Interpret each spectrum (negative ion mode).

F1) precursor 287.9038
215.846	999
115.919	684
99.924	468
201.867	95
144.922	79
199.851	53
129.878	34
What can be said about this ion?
Reads as inorganic or metal-containing ion. tR 0.7 min. Energy setting: 40.

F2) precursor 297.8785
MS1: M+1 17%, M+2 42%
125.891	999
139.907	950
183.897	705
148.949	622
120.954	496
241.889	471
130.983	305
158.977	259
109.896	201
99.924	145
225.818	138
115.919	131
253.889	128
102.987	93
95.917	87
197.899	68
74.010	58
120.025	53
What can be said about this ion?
Reads as inorganic or metal-containing ion. tR 0.7 min. Energy setting: 40.

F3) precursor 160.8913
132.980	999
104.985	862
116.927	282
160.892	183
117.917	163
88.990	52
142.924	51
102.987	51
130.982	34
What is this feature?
Reads as inorganic or metal-containing ion. The spectrum may be mixed. tR 0.7 min. Energy setting: 40.

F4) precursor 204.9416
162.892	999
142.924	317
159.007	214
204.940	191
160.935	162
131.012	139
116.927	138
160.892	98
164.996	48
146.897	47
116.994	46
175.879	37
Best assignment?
Reads as inorganic or metal-containing ion. The spectrum may be mixed. tR 0.6 min. Energy setting: 40.

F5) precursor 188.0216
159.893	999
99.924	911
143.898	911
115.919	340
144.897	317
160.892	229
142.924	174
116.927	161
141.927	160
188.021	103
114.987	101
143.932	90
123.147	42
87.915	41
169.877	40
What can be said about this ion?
Reads as inorganic or metal-containing ion. tR 0.6 min. Energy setting: 40.

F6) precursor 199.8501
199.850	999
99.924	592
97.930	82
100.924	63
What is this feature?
Reads as inorganic or metal-containing ion. tR 0.7 min. Energy setting: 40.

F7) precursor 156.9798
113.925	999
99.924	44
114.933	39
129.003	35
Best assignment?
Reads as inorganic or metal-containing ion. The spectrum may be mixed. tR 0.7 min. Energy setting: 40.

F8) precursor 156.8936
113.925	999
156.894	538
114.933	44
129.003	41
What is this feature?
Reads as inorganic or metal-containing ion. A better scan would help confirm this. The spectrum may be mixed. tR 0.7 min. Energy setting: 40.

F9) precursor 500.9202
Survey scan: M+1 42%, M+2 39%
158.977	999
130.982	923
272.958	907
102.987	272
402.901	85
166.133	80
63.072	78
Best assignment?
Reads as inorganic or metal-containing ion. tR 0.7 min. Energy setting: 40.

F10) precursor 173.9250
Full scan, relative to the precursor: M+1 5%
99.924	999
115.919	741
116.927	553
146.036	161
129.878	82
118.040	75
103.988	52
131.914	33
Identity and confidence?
Reads as inorganic or metal-containing ion. tR 0.7 min. Energy setting: 40.

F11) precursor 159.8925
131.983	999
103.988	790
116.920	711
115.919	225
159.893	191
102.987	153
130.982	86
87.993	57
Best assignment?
Reads as inorganic or metal-containing ion. The spectrum may be mixed. tR 0.7 min. Energy setting: 40.

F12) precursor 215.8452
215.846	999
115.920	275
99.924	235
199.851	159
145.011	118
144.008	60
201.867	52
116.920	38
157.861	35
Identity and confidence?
Reads as inorganic or metal-containing ion. tR 0.7 min. Energy setting: 40.

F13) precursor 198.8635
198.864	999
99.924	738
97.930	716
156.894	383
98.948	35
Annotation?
Reads as inorganic or metal-containing ion. tR 0.7 min. Energy setting: 40.

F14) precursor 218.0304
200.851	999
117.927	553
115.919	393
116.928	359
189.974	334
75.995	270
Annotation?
Reads as inorganic or metal-containing ion. tR 0.7 min. Energy setting: 40.

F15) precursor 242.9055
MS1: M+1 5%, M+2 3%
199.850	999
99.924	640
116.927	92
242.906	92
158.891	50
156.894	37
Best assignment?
Reads as inorganic or metal-containing ion. tR 0.7 min. Energy setting: 40.

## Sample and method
Species: Mus musculus
Mass spectrometer: Thermo Q Exactive Plus Orbitrap
Time: 2 weeks post-surgery
Method: negative ion mode, reversed phase C18
Genotype: Fgf21 floxed control (wild type)
Material: heart
Treatment: transverse aortic constriction
Run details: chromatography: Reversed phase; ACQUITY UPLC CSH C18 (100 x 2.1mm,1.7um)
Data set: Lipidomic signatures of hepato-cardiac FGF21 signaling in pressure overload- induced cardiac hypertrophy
